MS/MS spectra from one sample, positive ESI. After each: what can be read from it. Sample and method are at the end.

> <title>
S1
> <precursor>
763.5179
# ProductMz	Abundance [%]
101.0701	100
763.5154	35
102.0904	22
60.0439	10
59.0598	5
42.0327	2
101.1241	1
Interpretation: Fragments with one fitting formula: 101.0701 C4H9N2O+, 60.0439 C2H6NO+, 59.0598 C2H7N2+. Elutes at 11.2 min.

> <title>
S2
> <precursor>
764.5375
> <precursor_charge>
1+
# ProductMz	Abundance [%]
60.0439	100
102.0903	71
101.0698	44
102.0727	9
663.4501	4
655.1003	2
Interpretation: Fragments with one fitting formula: 101.0698 C4H9N2O+, 60.0439 C2H6NO+. Elutes at 11.2 min.

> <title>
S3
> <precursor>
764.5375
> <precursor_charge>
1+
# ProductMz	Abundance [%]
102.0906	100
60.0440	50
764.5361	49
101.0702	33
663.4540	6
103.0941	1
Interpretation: Fragments with one fitting formula: 101.0702 C4H9N2O+, 60.0440 C2H6NO+. Elutes at 11.2 min.

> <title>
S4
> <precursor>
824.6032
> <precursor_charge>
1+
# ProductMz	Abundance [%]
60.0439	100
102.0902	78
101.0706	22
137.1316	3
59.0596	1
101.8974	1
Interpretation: Fragments with one fitting formula: 101.0706 C4H9N2O+, 60.0439 C2H6NO+. Elutes at 11.2 min.

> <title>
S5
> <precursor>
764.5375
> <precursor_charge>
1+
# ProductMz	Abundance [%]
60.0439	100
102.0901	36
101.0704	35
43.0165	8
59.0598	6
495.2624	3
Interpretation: Fragments with one fitting formula: 101.0704 C4H9N2O+, 60.0439 C2H6NO+, 59.0598 C2H7N2+. Elutes at 11.2 min.

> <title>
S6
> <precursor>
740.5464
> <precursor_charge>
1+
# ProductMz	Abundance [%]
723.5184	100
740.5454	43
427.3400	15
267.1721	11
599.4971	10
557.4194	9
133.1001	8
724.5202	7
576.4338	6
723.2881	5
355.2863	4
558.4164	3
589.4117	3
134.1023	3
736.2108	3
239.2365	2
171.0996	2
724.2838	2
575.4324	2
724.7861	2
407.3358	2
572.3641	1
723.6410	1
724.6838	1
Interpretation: Fragments with one fitting formula: 133.1001 C10H13+. Elutes at 11.2 min.

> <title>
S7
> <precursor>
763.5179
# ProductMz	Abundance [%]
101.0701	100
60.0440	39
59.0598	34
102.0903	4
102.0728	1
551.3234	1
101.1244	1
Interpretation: Fragments with one fitting formula: 101.0701 C4H9N2O+, 60.0440 C2H6NO+, 59.0598 C2H7N2+. Elutes at 11.2 min.

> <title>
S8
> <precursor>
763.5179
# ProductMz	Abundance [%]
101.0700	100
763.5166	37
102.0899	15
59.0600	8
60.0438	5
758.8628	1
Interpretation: Fragments with one fitting formula: 101.0700 C4H9N2O+, 59.0600 C2H7N2+. Elutes at 11.2 min.

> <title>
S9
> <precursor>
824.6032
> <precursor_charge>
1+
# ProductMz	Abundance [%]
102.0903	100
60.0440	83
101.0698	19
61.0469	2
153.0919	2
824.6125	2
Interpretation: Fragments with one fitting formula: 101.0698 C4H9N2O+, 60.0440 C2H6NO+. Elutes at 11.2 min.

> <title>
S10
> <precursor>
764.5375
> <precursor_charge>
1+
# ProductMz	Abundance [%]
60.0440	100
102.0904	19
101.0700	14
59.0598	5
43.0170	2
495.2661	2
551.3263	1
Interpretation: Fragments with one fitting formula: 101.0700 C4H9N2O+, 60.0440 C2H6NO+, 59.0598 C2H7N2+. Elutes at 11.2 min.

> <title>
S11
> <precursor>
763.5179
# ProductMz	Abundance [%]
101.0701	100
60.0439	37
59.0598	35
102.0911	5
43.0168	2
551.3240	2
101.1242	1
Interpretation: Fragments with one fitting formula: 101.0701 C4H9N2O+, 60.0439 C2H6NO+, 59.0598 C2H7N2+. Elutes at 11.2 min.

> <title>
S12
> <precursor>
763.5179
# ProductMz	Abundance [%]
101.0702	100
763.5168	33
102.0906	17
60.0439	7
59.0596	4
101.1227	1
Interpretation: Fragments with one fitting formula: 101.0702 C4H9N2O+, 60.0439 C2H6NO+. Elutes at 11.2 min.

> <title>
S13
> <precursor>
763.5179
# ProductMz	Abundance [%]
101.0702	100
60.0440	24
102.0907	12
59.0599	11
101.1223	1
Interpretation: Fragments with one fitting formula: 101.0702 C4H9N2O+, 60.0440 C2H6NO+, 59.0599 C2H7N2+. Elutes at 11.2 min.

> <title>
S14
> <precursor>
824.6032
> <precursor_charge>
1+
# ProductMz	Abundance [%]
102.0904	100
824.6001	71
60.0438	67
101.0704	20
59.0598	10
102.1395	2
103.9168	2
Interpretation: Fragments with one fitting formula: 101.0704 C4H9N2O+, 60.0438 C2H6NO+, 59.0598 C2H7N2+. Elutes at 11.2 min.

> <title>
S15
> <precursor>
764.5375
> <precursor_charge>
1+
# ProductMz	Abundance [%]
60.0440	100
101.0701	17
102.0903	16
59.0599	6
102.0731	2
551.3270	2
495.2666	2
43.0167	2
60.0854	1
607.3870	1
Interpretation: Fragments with one fitting formula: 101.0701 C4H9N2O+, 60.0440 C2H6NO+, 59.0599 C2H7N2+. Elutes at 11.2 min.

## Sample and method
The study covers: Aspergillus parvulus, Aspergillus christenseniae, Talaromyces islandicus, Penicillium cf. griseofulvum
MS platform: 6545 Q-TOF LC/MS
Title: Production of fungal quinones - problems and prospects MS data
